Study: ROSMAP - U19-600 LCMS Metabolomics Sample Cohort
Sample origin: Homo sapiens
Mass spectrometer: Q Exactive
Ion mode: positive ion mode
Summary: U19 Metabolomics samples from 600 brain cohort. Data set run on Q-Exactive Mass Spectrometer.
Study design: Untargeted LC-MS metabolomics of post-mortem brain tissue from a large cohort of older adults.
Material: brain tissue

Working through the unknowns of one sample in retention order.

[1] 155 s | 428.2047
[104.107,100] [C5H14NO+] | [184.073,97] [C5H15NO4P+] | [86.097,33] [C5H12N+] | [428.205,17] [C17H35NO9P+ precursor] | [72.081,8] [C4H10N+] | [185.077,7] | [105.111,7] | [70.066,6] [C4H8N+] | [125.000,5] [C2H6O4P+] | [120.081,5] [C8H10N+] | [84.081,5] [C5H10N+] | [406.479,4] | [91.887,4] | [367.907,4] | [110.071,3] | [363.147,3] | [322.257,3] | [179.223,3] | [60.082,3] | [62.901,3]
Assignment: Likely the lipid LPC 9:1;O2 (C17H34NO9P, [M+H]+).

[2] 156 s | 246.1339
[124.087,100] | [169.086,82] [C9H13O3+ loss of C2H7NO2] | [229.107,51] [C11H17O5+ loss of NH3] | [183.102,37] [C10H15O3+ loss of CH5NO2] | [211.097,33] [C11H15O4+ loss of H2O + NH3] | [193.086,23] [C11H13O3+ loss of 2 H2O + NH3] | [74.097,21] | [189.091,20] | [123.081,17] [C8H11O+] | [186.149,16] | [211.133,14] | [224.927,14] | [193.123,14] | [165.091,13] [C10H13O2+ loss of CH7NO3] | [95.086,13] [C7H11+] | [107.086,10] [C8H11+] | [177.091,10] | [159.081,10] | [151.112,8] [C10H15O+ loss of CH5NO4] | [99.044,8] [C5H7O2+] | [149.096,8] [C10H13O+ loss of CH7NO4] | [119.086,8] [C9H11+] | [137.096,7] [C9H13O+] | [213.113,7] | [147.117,7] | [131.086,7] [C10H11+] | [125.096,7] [C8H13O+] | [109.065,7] [C7H9O+] | [195.102,7] | [230.110,7] | [141.091,6] [C8H13O2+] | [121.101,6] [C9H13+] | [228.106,6] | [168.138,5] [C10H18NO+ loss of CH2O4] | [167.107,5] [C10H15O2+ loss of CH5NO3] | [147.081,5] [C10H11O+ loss of CH9NO4]
Assignment: Composition C11H20NO5+; not identified further.

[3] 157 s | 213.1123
[213.112,100] [C11H17O4+ precursor] | [83.086,52] [C6H11+] | [175.097,28] [C8H15O4+ loss of C3H2] | [167.070,25] [C9H11O3+ loss of C2H6O] | [111.081,25] [C7H11O+] | [95.086,22] [C7H11+] | [88.076,20] | [157.086,19] [C8H13O3+ loss of C3H4O] | [55.055,19] [C4H7+] | [194.115,16] | [93.070,16] [C7H9+] | [195.118,16] | [168.102,14] | [100.113,12] | [107.049,12] [C7H7O+] | [137.096,12] [C9H13O+ loss of C2H4O3] | [97.065,11] [C6H9O+] | [195.102,11] [C11H15O3+ loss of H2O] | [167.107,11] [C10H15O2+ loss of CH2O2] | [123.080,9] [C8H11O+ loss of C3H6O3] | [133.101,9] [C10H13+ loss of CH4O4] | [72.081,9] | [149.096,9] [C10H13O+ loss of CH2O2 + H2O] | [155.107,9] [C9H15O2+ loss of C2H2O2] | [99.044,9] [C5H7O2+] | [153.091,8] [C9H13O2+ loss of C2H4O2] | [107.086,8] [C8H11+] | [155.070,8] [C8H11O3+ loss of C3H6O] | [163.075,8] [C10H11O2+ loss of CH6O2] | [135.117,8] [C10H15+ loss of CH2O4] | [149.961,7] | [69.070,7] [C5H9+] | [154.123,7] | [67.055,7] [C5H7+] | [177.127,7] | [129.091,7] [C7H13O2+ loss of C4H4O2]
Assignment: C11H17O4+; most likely C11H16O4 as [M+H]+. No structure assigned.

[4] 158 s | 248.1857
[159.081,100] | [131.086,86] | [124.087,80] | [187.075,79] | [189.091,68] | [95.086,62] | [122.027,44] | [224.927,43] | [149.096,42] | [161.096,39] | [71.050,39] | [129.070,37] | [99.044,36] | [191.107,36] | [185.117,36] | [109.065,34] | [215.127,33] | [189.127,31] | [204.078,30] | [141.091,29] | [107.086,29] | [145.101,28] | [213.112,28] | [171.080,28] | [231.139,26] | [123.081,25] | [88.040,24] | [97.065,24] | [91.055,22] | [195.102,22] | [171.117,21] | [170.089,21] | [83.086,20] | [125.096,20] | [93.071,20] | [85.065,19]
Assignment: Composition C12H26NO4+; not identified further. Another ion of the same compound would help confirm this. Much of the strong signal is not assigned to this ion.

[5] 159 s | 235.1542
[125.096,100] [C8H13O+] | [97.102,87] [C7H13+] | [217.143,49] [C11H21O4+ loss of H2O] | [55.055,33] [C4H7+] | [107.086,31] [C8H11+] | [143.107,29] [C8H15O2+ loss of C3H8O3] | [172.133,27] | [83.086,23] [C6H11+] | [193.930,19] | [79.055,18] [C6H7+] | [137.096,16] [C9H13O+ loss of C2H10O4] | [81.070,15] [C6H9+] | [67.055,13] [C5H7+] | [155.107,13] [C9H15O2+ loss of C2H8O3] | [173.117,13] [C9H17O3+ loss of C2H6O2] | [109.102,12] [C8H13+] | [201.112,11] [C10H17O4+ loss of CH6O] | [69.071,11] [C5H9+] | [119.086,10] [C9H11+] | [95.086,10] [C7H11+] | [183.102,9] [C10H15O3+ loss of CH8O2] | [211.941,8] | [219.102,7] | [165.091,6] [C10H13O2+ loss of CH10O3] | [91.888,6] | [213.923,6] | [188.925,6] | [218.147,6] | [109.065,6] [C7H9O+] | [98.105,5] | [83.050,5] [C5H7O+] | [93.071,5] [C7H9+] | [133.102,5] [C10H13+] | [177.091,5] | [99.044,4] [C5H7O2+] | [115.076,4] [C6H11O2+]
Assignment: Tentatively the lipid MG 8:0;O (C11H22O5, [M+H]+).

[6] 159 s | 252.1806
[231.054,100] | [125.096,50] [C8H13O+] | [213.044,43] | [217.143,36] [C11H21O4+ loss of H2O + NH3] | [97.102,33] [C7H13+] | [107.086,28] [C8H11+] | [249.065,21] | [143.107,20] [C8H15O2+] | [81.071,15] [C6H9+] | [109.065,14] [C7H9O+] | [234.149,12] | [123.081,11] [C8H11O+] | [175.112,11] | [79.055,11] [C6H7+] | [147.080,10] | [120.081,10] | [99.045,9] [C5H7O2+] | [235.133,9] | [229.928,8] | [105.070,8] [C8H9+] | [135.081,8] [C9H11O+] | [95.086,7] [C7H11+] | [126.099,7] | [85.065,7] [C5H9O+] | [137.097,7] [C9H13O+] | [83.086,7] [C6H11+] | [91.887,6] | [212.936,6] | [113.060,6] [C6H9O2+] | [159.081,6] | [218.146,6] | [189.127,6] | [95.050,6] [C6H7O+] | [233.117,6] | [83.050,6] [C5H7O+] | [93.884,6]
Assignment: C11H26NO5+; most likely C11H22O5 as [M+NH4]+. No structure assigned.

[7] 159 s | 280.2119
[95.086,100] [C7H11+] | [209.118,66] | [135.117,54] [C10H15+] | [121.102,53] [C9H13+] | [99.045,46] [C5H7O2+] | [81.071,45] [C6H9+] | [269.954,45] | [91.888,45] | [196.974,38] | [109.065,35] [C7H9O+] | [113.097,34] [C7H13O+] | [147.080,32] [C10H11O+] | [93.070,32] [C7H9+] | [86.097,31] [C5H12N+] | [63.916,28]
Assignment: Tentative composition C13H30NO5+. Another ion of the same compound would help confirm this.

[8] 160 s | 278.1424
[214.106,100] | [154.123,97] [C9H16NO+] | [93.070,79] [C7H9+] | [134.007,78] [C7H4NS+] | [213.114,76] | [95.086,67] [C7H11+] | [99.007,66] | [109.102,63] [C8H13+] | [232.117,59] | [155.126,57] | [172.133,50] [C9H18NO2+] | [132.012,50] [C4H6NO2S+] | [259.120,47] | [97.011,45] [C5H5S+] | [260.112,42] | [231.124,41] | [69.071,39] [C5H9+] | [67.055,35] [C5H7+] | [113.096,35] [C7H13O+] | [137.096,35] [C9H13O+] | [88.002,33] [C2H2NO3+] | [197.080,32] | [86.006,31] [C3H4NS+] | [97.065,30] [C6H9O+] | [135.081,30] [C9H11O+] | [94.074,28] | [98.014,28] | [78.018,27] [CH4NO3+] | [121.101,27] [C9H13+] | [157.122,26] [C9H17O2+] | [56.050,26] [C3H6N+] | [261.095,25] | [110.105,25] | [173.136,23] | [79.055,23] [C6H7+] | [133.015,23]
Assignment: Tentative composition C12H24NO4S+. A better scan would help confirm this.

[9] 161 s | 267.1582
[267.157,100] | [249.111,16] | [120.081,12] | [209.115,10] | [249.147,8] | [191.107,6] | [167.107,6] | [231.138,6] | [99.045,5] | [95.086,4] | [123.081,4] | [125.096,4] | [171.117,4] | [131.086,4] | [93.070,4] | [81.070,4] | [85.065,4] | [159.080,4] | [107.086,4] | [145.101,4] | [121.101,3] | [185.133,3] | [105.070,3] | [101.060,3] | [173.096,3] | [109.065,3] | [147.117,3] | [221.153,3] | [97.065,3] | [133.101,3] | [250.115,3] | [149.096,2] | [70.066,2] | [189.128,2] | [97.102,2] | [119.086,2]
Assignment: Mass differences fit H2O to 249.147, 2 H2O to 231.138, CH2O2 to 221.153, C6H10O4 to 121.101. Low-mass fragments fit 147.117 C11H15+, 133.101 C10H13+, 131.086 C10H11+, 125.096 C8H13O+, 123.081 C8H11O+, 121.101 C9H13+, 120.081 C8H10N+, 119.086 C9H11+, 109.065 C7H9O+, 107.086 C8H11+, 105.070 C8H9+, 101.060 C5H9O2+, 99.045 C5H7O2+, 97.102 C7H13+, 97.065 C6H9O+, 95.086 C7H11+, 93.070 C7H9+, 85.065 C5H9O+, 81.070 C6H9+. Possible markers: 120.081 (phenylalanine immonium).

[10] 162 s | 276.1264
[276.126,100] [C12H22NO4S+ precursor] | [212.110,24] [C11H18NOS+ loss of CH2O2 + H2O] | [132.011,23] [C4H6NO2S+] | [258.116,19] [C12H20NO3S+ loss of H2O] | [230.121,19] [C11H20NO2S+ loss of CH2O2] | [154.123,18] [C9H16NO+] | [97.011,16] [C5H5S+] | [109.102,11] [C8H13+] | [259.100,11] [C12H19O4S+ loss of NH3] | [195.084,10] [C11H15OS+ loss of CH7NO3] | [93.070,9] [C7H9+] | [86.006,9] [C3H4NS+] | [172.133,9] [C9H18NO2+] | [76.022,7] [C2H6NS+] | [135.081,7] [C9H11O+] | [86.990,6] [C3H3OS+] | [137.096,6] [C9H13O+] | [223.079,6] [C12H15O2S+ loss of 2 H2O + NH3] | [67.055,5] [C5H7+] | [177.073,5] [C11H13S+ loss of CH9NO4] | [95.086,5] [C7H11+] | [69.071,5] [C5H9+] | [213.095,4] [C11H17O2S+ loss of CH5NO2] | [119.086,4] [C9H11+] | [151.058,4] [C9H11S+] | [56.050,4] [C3H6N+] | [213.114,4] | [107.086,4] [C8H11+] | [132.996,3] [C4H5O3S+] | [58.996,3] [C2H3S+] | [91.055,3] [C7H7+] | [169.068,3] [C9H13OS+] | [141.073,3] [C8H13S+] | [259.119,3] | [231.124,3] | [97.065,2] [C6H9O+]
Assignment: Tentatively 2-(7-carboxyheptyl)-1,3-thiazolidine-4-carboxylic acid, O=C(O)CCCCCCCC1NC(C(=O)O)CS1 (C12H21NO4S, [M+H]+). Likely class: Carboxylic acids and derivatives.
Possible structures for C12H21NO4S [M+H]+ (probability): 2-(7-carboxyheptyl)-1,3-thiazolidine-4-carboxylic acid, O=C(O)CCCCCCCC1NC(C(=O)O)CS1 0.68 | none of these 0.32

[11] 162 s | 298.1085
[220.131,100] [C11H19NNaO2+ loss of CH2O2S] | [298.108,76] [C12H21NNaO4S+ precursor] | [221.134,14] | [99.045,7] [C5H7O2+] | [109.065,7] [C7H9O+] | [127.112,6] [C8H15O+] | [127.076,6] [C7H11O2+] | [95.050,6] [C6H7O+] | [195.102,5] [C11H15O3+] | [91.886,5] | [109.102,4] [C8H13+] | [81.071,4] [C6H9+] | [71.050,4] [C4H7O+] | [137.096,4] | [133.101,4] | [217.075,4] | [123.081,4] | [175.112,4] | [91.889,4] | [111.081,4] | [170.025,3] | [135.081,3] | [221.153,3] | [144.009,3] | [107.086,3] | [264.120,3] | [263.165,3] | [281.138,3] | [161.096,3] | [99.081,3] | [74.097,3] | [214.747,3] | [120.944,3] | [93.070,3] | [153.090,2] | [143.126,2]
Assignment: C12H21NNaO4S+; most likely C12H21NO4S as [M+Na]+. No structure assigned. Another ion of the same compound would help confirm this.

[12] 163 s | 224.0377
[224.038,100] [C10H10NO3S+ precursor] | [191.004,14] [C9H5NO2S+•] | [209.014,12] [C9H7NO3S+•] | [163.009,8] [C8H5NOS+•] | [120.081,5] [C8H10N+] | [195.035,4] [C9H9NO2S+•] | [155.975,3] | [113.964,3] [C3NO2S+] | [180.011,3] [C8H6NO2S+ loss of C2H4O] | [181.020,3] [C8H7NO2S+•] | [141.959,3] | [149.096,3] | [99.044,2] [C5H7O2+] | [207.138,2] | [167.107,2] | [125.096,2] | [123.081,2] | [200.973,2] | [177.957,2] | [159.969,2] | [93.070,2] [C7H9+] | [210.017,1] | [191.058,1] [C10H9NO3+•] | [178.068,1] | [196.043,1] [C9H10NO2S+ loss of CO] | [136.022,1] [C7H6NS+ loss of C3H4O3] | [121.101,1] | [163.063,1] | [137.964,1] | [156.983,1] | [107.086,1] | [192.007,1] | [149.023,1] [C8H5O3+ loss of C2H5NS] | [164.017,1] [C8H6NOS+ loss of C2H4O2] | [73.065,1] | [105.070,1] [C8H9+]
Assignment: C10H10NO3S+; most likely C10H9NO3S as [M+H]+. No structure assigned.

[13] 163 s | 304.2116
[148.060,100] [C5H10NO4+] | [130.050,67] [C5H8NO3+] | [242.121,50] | [88.040,45] [C3H6NO2+] | [288.126,40] | [84.045,34] [C4H6NO+] | [102.055,30] [C4H8NO2+] | [99.045,27] [C5H7O2+] | [125.096,22] [C8H13O+] | [107.086,18] [C8H11+] | [224.111,14] | [143.107,13] [C8H15O2+] | [269.139,13] | [163.112,13] [C11H15O+] | [158.045,12] [C6H8NO4+] | [109.065,11] [C7H9O+] | [127.076,11] [C7H11O2+] | [123.081,10] [C8H11O+] | [207.139,10] [C13H19O2+ loss of C2H11NO3] | [249.185,10] | [81.071,9] [C6H9+] | [91.887,9] | [251.128,9] | [95.086,9] [C7H11+] | [270.116,9] | [183.102,9] | [111.081,8] [C7H11O+] | [97.065,8] [C6H9O+] | [90.977,8] | [225.148,7] | [127.112,7] [C8H15O+] | [241.143,7] [C13H21O4+ loss of C2H9NO] | [74.097,7] [C4H12N+] | [69.071,7] [C5H9+] | [147.117,7] [C11H15+] | [93.070,7] [C7H9+]
Assignment: Tentative composition C15H30NO5+.

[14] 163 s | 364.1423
[122.027,100] [C3H8NO2S+] | [137.046,44] [C4H9O5+] | [225.112,38] [C12H17O4+] | [364.143,37] [C15H26NO7S+ precursor] | [229.089,34] [C11H17O3S+] | [202.017,31] [C7H8NO4S+] | [282.116,27] | [328.121,26] [C15H22NO5S+ loss of 2 H2O] | [133.101,25] [C10H13+] | [76.022,21] [C2H6NS+] | [152.057,21] | [107.086,19] [C8H11+] | [111.081,19] [C7H11O+] | [161.096,17] [C11H13O+] | [207.102,15] [C12H15O3+] | [151.112,14] [C10H15O+] | [143.107,14] [C8H15O2+] | [265.180,14] | [86.097,14] [C5H12N+] | [71.050,13] [C4H7O+] | [125.096,12] [C8H13O+] | [123.081,12] [C8H11O+] | [283.191,11] | [91.888,11] | [156.011,11] [C6H6NO2S+] | [310.111,10] [C15H20NO4S+ loss of 3 H2O] | [109.101,10] [C8H13+] | [121.101,10] [C9H13+] | [189.091,10] [C12H13O2+] | [139.075,9] [C8H11O2+] | [85.065,9] [C5H9O+] | [119.086,9] [C9H11+] | [95.050,9] [C6H7O+] | [141.091,8] [C8H13O2+] | [127.112,8] [C8H15O+] | [107.049,8] [C7H7O+]
Assignment: C15H26NO7S+; most likely C15H25NO7S as [M+H]+. No structure assigned.

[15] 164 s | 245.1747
[211.133,100] [C12H19O3+ loss of CH6O] | [124.087,96] | [193.122,59] [C12H17O2+ loss of CH8O2] | [74.097,53] | [123.081,28] [C8H11O+] | [125.060,20] [C7H9O2+] | [95.086,19] [C7H11+] | [147.117,17] [C11H15+ loss of C2H10O4] | [169.086,16] | [165.127,15] [C11H17O+ loss of C2H8O3] | [109.065,15] [C7H9O+] | [175.112,14] [C12H15O+ loss of CH10O3] | [99.044,14] [C5H7O2+] | [151.112,13] [C10H15O+ loss of C3H10O3] | [91.888,13] | [125.096,13] [C8H13O+] | [133.101,12] [C10H13+] | [101.060,12] [C5H9O2+] | [121.101,10] [C9H13+] | [176.972,9] | [109.101,9] [C8H13+] | [59.050,9] [C3H7O+] | [189.091,9] | [119.086,8] [C9H11+] | [141.091,8] [C8H13O2+] | [83.086,8] [C6H11+] | [229.143,8] [C12H21O4+ loss of CH4] | [81.070,7] [C6H9+] | [166.130,7] | [135.081,7] | [82.995,7] | [183.102,7] [C10H15O3+ loss of C3H10O] | [93.070,6] [C7H9+] | [111.081,6] [C7H11O+] | [204.105,6] | [113.060,6] [C6H9O2+]
Assignment: C13H25O4+; most likely C13H24O4 as [M+H]+. No structure assigned.

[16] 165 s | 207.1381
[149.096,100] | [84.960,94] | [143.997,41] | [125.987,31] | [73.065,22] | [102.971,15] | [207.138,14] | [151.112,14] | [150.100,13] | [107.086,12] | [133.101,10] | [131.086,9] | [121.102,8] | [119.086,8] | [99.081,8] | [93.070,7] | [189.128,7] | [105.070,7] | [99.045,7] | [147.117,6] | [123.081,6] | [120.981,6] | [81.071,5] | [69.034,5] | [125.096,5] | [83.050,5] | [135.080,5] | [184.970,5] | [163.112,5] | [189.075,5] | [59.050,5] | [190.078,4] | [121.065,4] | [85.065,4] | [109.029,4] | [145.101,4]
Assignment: Composition C13H19O2+; not identified further. Possibly formed in the source. Much of the strong signal is not assigned to this ion.
